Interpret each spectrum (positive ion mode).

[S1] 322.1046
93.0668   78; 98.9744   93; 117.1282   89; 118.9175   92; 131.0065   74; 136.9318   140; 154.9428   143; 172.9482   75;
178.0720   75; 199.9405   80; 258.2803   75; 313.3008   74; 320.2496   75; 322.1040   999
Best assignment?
Composition C17H17NNaO4+; not identified further. Another ion of the same compound would help confirm this. Observed at 5.5 min.

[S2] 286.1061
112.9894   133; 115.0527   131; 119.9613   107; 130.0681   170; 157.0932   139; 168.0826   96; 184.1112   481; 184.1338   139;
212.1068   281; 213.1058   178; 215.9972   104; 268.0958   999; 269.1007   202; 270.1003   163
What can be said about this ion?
Mass differences fit H2O to 268.0958, C2H2O3 to 212.1068. Observed at 6.0 min.

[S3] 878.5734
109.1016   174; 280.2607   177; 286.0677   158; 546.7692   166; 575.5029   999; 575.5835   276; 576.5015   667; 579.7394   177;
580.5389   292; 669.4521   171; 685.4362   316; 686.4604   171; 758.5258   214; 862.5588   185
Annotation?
Ion formula probably C45H85NO13P+. Observed at 8.8 min.
Peak assignments: m/z 758.5258 C41H77NO9P+ | m/z 575.5029 C37H67O4+ | m/z 280.2607 C18H34NO+ | m/z 109.1016 C8H13+

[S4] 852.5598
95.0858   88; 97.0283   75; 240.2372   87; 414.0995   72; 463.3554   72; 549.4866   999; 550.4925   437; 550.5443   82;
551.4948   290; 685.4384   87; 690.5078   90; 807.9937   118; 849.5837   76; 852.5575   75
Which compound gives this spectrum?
Small ions: 95.0858 C7H11+. Observed at 9.0 min.

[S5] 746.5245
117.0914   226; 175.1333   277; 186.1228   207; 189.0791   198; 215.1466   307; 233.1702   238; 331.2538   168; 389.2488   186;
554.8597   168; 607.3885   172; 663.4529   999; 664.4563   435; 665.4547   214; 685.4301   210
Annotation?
Small ions: 117.0914 C6H13O2+. Observed at 9.7 min.

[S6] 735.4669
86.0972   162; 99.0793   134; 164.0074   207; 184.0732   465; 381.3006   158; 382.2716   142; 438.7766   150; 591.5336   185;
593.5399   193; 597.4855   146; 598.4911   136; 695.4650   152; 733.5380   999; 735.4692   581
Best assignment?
Small ions: 86.0972 C5H12N+. Observed at 10.1 min.

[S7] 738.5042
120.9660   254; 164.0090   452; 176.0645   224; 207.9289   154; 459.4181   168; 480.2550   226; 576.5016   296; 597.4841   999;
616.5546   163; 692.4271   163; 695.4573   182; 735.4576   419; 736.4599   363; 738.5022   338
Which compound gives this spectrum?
C39H74NNaO8P+; most likely C39H74NO8P as [M+Na]+. No structure assigned. Observed at 11.7 min.

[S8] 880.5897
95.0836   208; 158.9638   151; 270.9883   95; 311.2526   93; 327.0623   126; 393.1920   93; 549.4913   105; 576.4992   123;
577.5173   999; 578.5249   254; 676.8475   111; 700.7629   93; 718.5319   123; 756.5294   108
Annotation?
Ion formula probably C45H87NO13P+. Observed at 13.2 min.
Peak assignments: m/z 718.5319 C39H77NO8P+ | m/z 578.5249 C33H73NO4P+ | m/z 577.5173 C37H69O4+ | m/z 576.4992 C36H66NO4+

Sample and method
Organism listed for the study: Homo sapiens
Mass spectrometer: maXis
Study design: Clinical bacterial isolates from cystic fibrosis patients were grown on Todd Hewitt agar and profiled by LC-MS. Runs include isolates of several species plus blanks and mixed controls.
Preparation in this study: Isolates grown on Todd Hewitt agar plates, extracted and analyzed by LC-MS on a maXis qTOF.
Project: CF Strains Todd Hewitt Agar
Keywords: Cystic fibrosis, bacterial isolates
